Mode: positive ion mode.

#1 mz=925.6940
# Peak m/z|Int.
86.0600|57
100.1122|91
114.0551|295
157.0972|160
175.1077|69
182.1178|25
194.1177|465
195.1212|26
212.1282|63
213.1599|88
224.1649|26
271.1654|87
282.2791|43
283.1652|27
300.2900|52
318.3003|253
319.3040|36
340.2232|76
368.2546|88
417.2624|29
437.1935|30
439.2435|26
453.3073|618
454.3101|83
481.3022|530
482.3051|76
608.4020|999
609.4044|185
By mass alone: 157.0972 C7H13N2O2+, 114.0551 C5H8NO2+, 100.1122 C6H14N+, 86.0600 C4H8NO+. RT = 5.9 min

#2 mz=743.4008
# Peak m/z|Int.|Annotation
107.0492|48|C7H7O+
121.0647|40|
135.0805|254|C9H11O+
136.0757|53|C8H10NO+
164.1070|999|C10H14NO+
165.1105|58|
178.0863|41|C10H12NO2+
192.1019|999|C11H14NO2+
193.1054|70|
220.0969|297|C12H14NO3+
221.1002|23|
235.1441|69|C13H19N2O2+
263.1390|58|C14H19N2O3+
306.2786|26|
327.1700|21|
336.1957|23|
355.1652|36|
395.2326|159|C24H31N2O3+
396.2359|27|
423.2277|215|C25H31N2O4+
424.2308|41|
512.2753|91|C28H38N3O6+
Ion formula probably C42H55N4O8+. Confidence 0.78. RT = 5.9 min

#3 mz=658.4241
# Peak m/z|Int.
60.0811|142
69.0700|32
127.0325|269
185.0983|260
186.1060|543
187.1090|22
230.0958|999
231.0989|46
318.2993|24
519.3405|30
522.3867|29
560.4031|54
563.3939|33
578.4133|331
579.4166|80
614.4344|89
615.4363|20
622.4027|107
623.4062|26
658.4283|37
Mass differences fit 2 H2O to 622.4027. By mass alone: 60.0811 C3H10N+. RT = 6.0 min

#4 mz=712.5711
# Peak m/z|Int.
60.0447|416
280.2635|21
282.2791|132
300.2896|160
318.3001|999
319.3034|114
Candidate ion formulas, none certain: C41H78NO8+ 0.63. Top candidate: [M+H]+ of C41H77NO8. If C41H78NO8+: fragment formulas: 318.3001 C18H40NO3+, 300.2896 C18H38NO2+, 282.2791 C18H36NO+, 60.0447 C2H6NO+. RT = 5.9 min

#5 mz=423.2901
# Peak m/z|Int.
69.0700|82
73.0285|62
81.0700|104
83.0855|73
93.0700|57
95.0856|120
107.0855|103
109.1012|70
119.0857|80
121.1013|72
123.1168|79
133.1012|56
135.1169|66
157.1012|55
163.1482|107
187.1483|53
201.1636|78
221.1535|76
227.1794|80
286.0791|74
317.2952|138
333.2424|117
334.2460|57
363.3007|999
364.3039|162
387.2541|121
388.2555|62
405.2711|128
Ion formula probably C28H39O3+. A better scan would help confirm this. Much of the strong signal is not assigned to this ion. RT = 6.0 min

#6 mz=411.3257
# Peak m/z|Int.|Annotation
57.0702|175|C4H9+
69.0700|999|C5H9+
81.0700|163|C6H9+
83.0856|280|C6H11+
93.0700|91|C7H9+
95.0856|171|C7H11+
105.0699|86|C8H9+
107.0856|117|C8H11+
109.1013|185|C8H13+
119.0857|127|C9H11+
121.1013|98|
123.1170|95|
125.1326|132|C9H17+
131.0857|134|C10H11+
133.1012|79|
157.1012|98|C12H13+
159.1167|90|C12H15+
161.1324|78|C12H17+
182.1178|340|
213.1638|96|C16H21+ (C12H22O2 lost)
214.1075|515|
251.1796|89|C19H23+ (C9H20O2 lost)
267.1745|82|C19H23O+ (C9H20O lost)
269.1901|226|C19H25O+ (C9H18O lost)
393.3164|370|C28H41O+ (H2O lost)
394.2744|145|
394.3200|79|
411.3266|549|C28H43O2+ precursor
Composition C28H43O2+; not identified further. A better scan would help confirm this. Confidence 0.93. RT = 6.0 min

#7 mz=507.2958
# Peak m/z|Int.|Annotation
57.0702|196|C4H9+
69.0700|999|C5H9+
81.0699|150|C6H9+
83.0491|148|C5H7O+
83.0856|372|C6H11+
85.0648|203|C5H9O+
93.0699|230|C7H9+
95.0492|174|C6H7O+
95.0856|391|C7H11+
113.0598|180|C6H9O2+
119.0856|152|C9H11+
121.1013|158|
123.1168|212|
125.0598|188|C7H9O2+
137.0598|245|C8H9O2+
143.0704|383|C7H11O3+
145.1012|187|C11H13+
147.1168|173|C11H15+
151.0753|220|C9H11O2+
169.0497|328|C8H9O4+
195.0654|281|C10H11O4+
233.0805|166|C13H13O4+
251.0912|573|C13H15O5+
347.2213|153|C21H31O4+ (C7H12O4 lost)
453.2622|146|
471.2725|333|
489.2793|667|
507.2903|294|C28H43O8+ precursor
Likely formula C28H42O8 ([M+H]+, ion C28H43O8+). Confidence 0.73. RT = 5.9 min

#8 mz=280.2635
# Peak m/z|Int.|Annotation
55.0546|37|C4H7+
56.0498|40|C3H6N+
57.0702|25|C4H9+
67.0544|99|C5H7+
69.0700|76|C5H9+
79.0543|44|C6H7+
81.0699|122|C6H9+ (C12H25NO lost)
82.0652|34|C5H8N+ (C13H26O lost)
83.0855|52|C6H11+ (C12H23NO lost)
86.0601|27|C4H8NO+ (C14H26 lost)
88.0216|32|
91.0542|31|C7H7+ (C11H27NO lost)
93.0699|48|C7H9+ (C11H25NO lost)
95.0855|127|C7H11+ (C11H23NO lost)
97.1012|36|C7H13+ (C11H21NO lost)
107.0856|54|C8H11+ (C10H23NO lost)
109.1012|59|C8H13+ (C10H21NO lost)
116.0529|110|
119.0856|36|C9H11+ (C9H23NO lost)
121.1012|37|
123.1168|23|
133.1013|26|
135.0805|62|C9H11O+ (C9H23N lost)
135.1168|25|C10H15+ (C8H19NO lost)
148.0249|30|
250.2530|75|C17H32N+ (CH2O lost)
262.2528|47|C18H32N+ (H2O lost)
280.2635|999|C18H34NO+ precursor
Tentatively the lipid SPB 18:2;O2 (C18H35NO2, [M+H-H2O]+). Confidence 0.66. RT = 5.8 min

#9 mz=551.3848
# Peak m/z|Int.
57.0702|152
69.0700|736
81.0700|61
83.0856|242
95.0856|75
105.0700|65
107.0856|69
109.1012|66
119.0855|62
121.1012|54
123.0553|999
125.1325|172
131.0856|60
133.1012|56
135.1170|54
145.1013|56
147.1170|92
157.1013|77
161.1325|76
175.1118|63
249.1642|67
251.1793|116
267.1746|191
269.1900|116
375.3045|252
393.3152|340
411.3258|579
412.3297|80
Candidate ion formulas, none certain: C34H51N2O4+ 0.62. If C34H51N2O4+: assigned ions: 411.3258 C28H43O2+, 393.3152 C28H41O+, 375.3045 C28H39+, 269.1900 C19H25O+, 267.1746 C19H23O+, 251.1793 C19H23+, 249.1642 C19H21+, 175.1118 C12H15O+, 161.1325 C12H17+, 157.1013 C12H13+, 147.1170 C11H15+, 145.1013 C11H13+, 135.1170 C10H15+, 131.0856 C10H11+, 125.1325 C9H17+, 123.0553 C6H7N2O+, 119.0855 C9H11+, 109.1012 C8H13+, 107.0856 C8H11+, 105.0700 C8H9+, 95.0856 C7H11+, 83.0856 C6H11+, 81.0700 C6H9+, 69.0700 C5H9+, 57.0702 C4H9+. RT = 5.9 min

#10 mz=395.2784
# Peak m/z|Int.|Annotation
81.0699|233|C6H9+
83.0492|376|C5H7O+
95.0856|462|C7H11+
107.0856|523|C8H11+
109.1012|681|C8H13+
111.0805|214|C7H11O+
119.0856|385|C9H11+
121.1012|241|
123.1169|284|
125.0598|231|C7H9O2+
133.1012|198|
135.1169|185|C10H15+
143.0704|294|C7H11O3+
147.1169|175|C11H15+
149.1326|217|C11H17+
153.0910|182|C9H13O2+
159.0653|138|C7H11O4+
161.1325|218|C12H17+
163.1481|961|C12H19+
171.1017|727|C9H15O3+
187.1483|146|C14H19+
189.1639|468|C14H21+
191.1795|257|C14H23+
207.1744|999|C14H23O+ (C9H16O4 lost)
215.1795|139|C16H23+ (C7H16O5 lost)
235.2057|156|C16H27O+ (C7H12O4 lost)
359.2581|215|C23H35O3+ (2 H2O lost)
377.2685|209|C23H37O4+ (H2O lost)
Composition C23H39O5+; not identified further. A better scan would help confirm this. Confidence 0.92. RT = 5.9 min

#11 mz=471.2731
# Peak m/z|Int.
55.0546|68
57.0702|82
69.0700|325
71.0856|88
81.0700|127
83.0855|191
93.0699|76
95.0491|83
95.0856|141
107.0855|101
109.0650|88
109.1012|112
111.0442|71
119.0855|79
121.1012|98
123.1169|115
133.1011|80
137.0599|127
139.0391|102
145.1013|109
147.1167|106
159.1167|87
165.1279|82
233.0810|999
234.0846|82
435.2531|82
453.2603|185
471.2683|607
Candidate ion formulas, none certain: C28H39O6+ 0.74; C21H44O9P+ 0.21. If C28H39O6+: fragment formulas: 435.2531 C28H35O4+, 233.0810 C13H13O4+, 165.1279 C11H17O+, 159.1167 C12H15+, 147.1167 C11H15+, 145.1013 C11H13+, 139.0391 C7H7O3+, 137.0599 C8H9O2+, 119.0855 C9H11+, 111.0442 C6H7O2+, 109.1012 C8H13+, 109.0650 C7H9O+, 107.0855 C8H11+, 95.0856 C7H11+, 95.0491 C6H7O+, 93.0699 C7H9+, 83.0855 C6H11+, 81.0700 C6H9+, 71.0856 C5H11+, 69.0700 C5H9+, 57.0702 C4H9+, 55.0546 C4H7+. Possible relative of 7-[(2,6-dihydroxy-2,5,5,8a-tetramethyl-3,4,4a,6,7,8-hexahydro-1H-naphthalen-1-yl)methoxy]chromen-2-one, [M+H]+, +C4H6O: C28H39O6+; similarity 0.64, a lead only. RT = 5.9 min

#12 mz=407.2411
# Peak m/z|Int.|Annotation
57.0702|6|C4H9+
69.0700|15|C5H9+
71.0856|7|C5H11+
81.0699|16|C6H9+
83.0855|10|C6H11+
93.0697|7|C7H9+
95.0856|11|C7H11+
107.0855|12|C8H11+
109.1013|9|C8H13+
111.0804|7|C7H11O+
119.0854|9|C9H11+
121.1013|7|
123.1169|22|
133.1013|6|
154.0499|41|
159.1171|6|C12H15+
173.0958|9|C12H13O+
210.1125|34|
225.1283|8|
227.1434|10|C16H19O+ (C7H16O5 lost)
265.1590|9|
267.1742|6|
269.1357|18|
333.2034|9|
361.3212|45|
362.3239|7|
389.2833|7|
407.2407|999|C23H35O6+ precursor
Likely formula C23H34O6 ([M+H]+, ion C23H35O6+). A better scan would help confirm this. Confidence 0.80. RT = 5.9 min

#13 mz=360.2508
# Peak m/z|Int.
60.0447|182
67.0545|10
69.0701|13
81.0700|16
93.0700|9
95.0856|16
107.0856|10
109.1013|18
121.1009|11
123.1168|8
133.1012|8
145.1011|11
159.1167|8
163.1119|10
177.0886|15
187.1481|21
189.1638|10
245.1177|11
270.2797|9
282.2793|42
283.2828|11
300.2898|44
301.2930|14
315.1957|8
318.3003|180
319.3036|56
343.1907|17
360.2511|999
Ion formula probably C20H35NNaO3+. Another ion of the same compound would help confirm this. RT = 5.9 min

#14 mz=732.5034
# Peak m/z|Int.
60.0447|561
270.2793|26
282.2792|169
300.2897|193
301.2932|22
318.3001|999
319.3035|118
Candidate ion formulas, none certain: C42H70NO9+ 0.63. Top candidate: [M+H]+ of C42H69NO9. If C42H70NO9+: main product ions: 318.3001 C18H40NO3+, 300.2897 C18H38NO2+, 282.2792 C18H36NO+, 60.0447 C2H6NO+. RT = 5.9 min

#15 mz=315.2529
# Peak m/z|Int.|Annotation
55.0546|67|C4H7+
60.0447|999|
67.0544|273|C5H7+
69.0700|204|C5H9+
72.0445|69|
81.0699|459|C6H9+
83.0855|123|C6H11+
93.0699|122|C7H9+
95.0855|426|C7H11+
97.1012|125|C7H13+
107.0855|135|C8H11+
109.1012|245|C8H13+
121.1012|171|
123.1168|169|
125.0961|67|C8H13O+ (C10H22O3 lost)
135.1169|121|C10H15+ (C8H20O4 lost)
137.1325|97|C10H17+ (C8H18O4 lost)
139.1117|106|C9H15O+ (C9H20O3 lost)
147.1168|134|C11H15+ (C7H20O4 lost)
149.0597|113|
149.1325|73|C11H17+ (C7H18O4 lost)
165.1275|73|C11H17O+ (C7H18O3 lost)
261.2214|139|C18H29O+ (3 H2O lost)
279.2318|589|C18H31O2+ (2 H2O lost)
280.2348|72|
280.2636|181|
297.2428|72|C18H33O3+ (H2O lost)
298.2741|219|
Composition C18H35O4+; not identified further. Confidence 1.00. RT = 5.8 min

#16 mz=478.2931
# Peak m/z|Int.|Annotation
306.2791|999|C20H36NO+ (C3H9O6P lost)
307.2826|130|
437.1932|120|
[M+H]+ of C23H44NO7P; a weak lead is GP-NAE 18:2, CCCCCC=CCC=CCCCCCCCC(=O)NCCOP(=O)(O)OCC(O)CO or something close to it. Confidence 0.68. RT = 5.9 min.
Candidates for C23H44NO7P [M+H]+, with the chance of each: 68% GP-NAE 18:2, CCCCCC=CCC=CCCCCCCCC(=O)NCCOP(=O)(O)OCC(O)CO; 32% something else

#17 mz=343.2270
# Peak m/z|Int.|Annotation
62.0603|104|
67.0544|133|C5H7+
69.0700|106|C5H9+
81.0700|197|C6H9+
95.0492|337|C6H7O+
95.0856|198|C7H11+
105.0699|92|C8H9+
107.0855|111|C8H11+
109.1013|470|C8H13+
116.0529|329|
119.0856|159|C9H11+
121.1013|91|
123.0441|331|C7H7O2+
133.1014|116|
145.1013|226|C11H13+ (C11H18O3 lost)
147.1170|158|C11H15+ (C11H16O3 lost)
155.0703|215|C8H11O3+ (C14H20 lost)
187.1483|208|C14H19+ (C8H12O3 lost)
189.1639|437|C14H21+ (C8H10O3 lost)
212.0709|89|
293.1904|130|C21H25O+ (CH6O2 lost)
303.0629|238|
308.1646|952|
311.2010|99|C21H27O2+ (CH4O lost)
323.6779|999|
325.1258|128|
326.1753|693|
343.2265|670|C22H31O3+ precursor
Composition C22H31O3+; not identified further. Confidence 0.98. RT = 5.8 min

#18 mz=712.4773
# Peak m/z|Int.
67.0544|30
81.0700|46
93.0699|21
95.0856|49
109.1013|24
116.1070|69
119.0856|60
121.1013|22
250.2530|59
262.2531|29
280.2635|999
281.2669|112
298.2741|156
By mass alone: 119.0856 C9H11+, 116.1070 C6H14NO+. Candidate ion formulas, none certain: C42H66NO8+ 0.39. RT = 5.8 min

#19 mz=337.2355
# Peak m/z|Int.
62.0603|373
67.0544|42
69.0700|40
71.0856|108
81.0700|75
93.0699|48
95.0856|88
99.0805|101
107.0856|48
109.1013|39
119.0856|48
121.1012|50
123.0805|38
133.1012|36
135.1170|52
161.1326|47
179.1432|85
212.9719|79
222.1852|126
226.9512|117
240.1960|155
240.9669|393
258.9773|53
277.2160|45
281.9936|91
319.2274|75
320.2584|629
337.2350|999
Ion formula probably C18H34NaO4+. Much of the strong signal is not assigned to this ion. RT = 5.8 min

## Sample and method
Organism: Alternaria
Mass spectrometer: Q Exactive
Material: fungal culture extract
Extract: ethyl acetate
Method: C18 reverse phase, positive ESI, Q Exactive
Time: 3 weeks
Project: Chemical and Genetic Fungal Diversity
Accession: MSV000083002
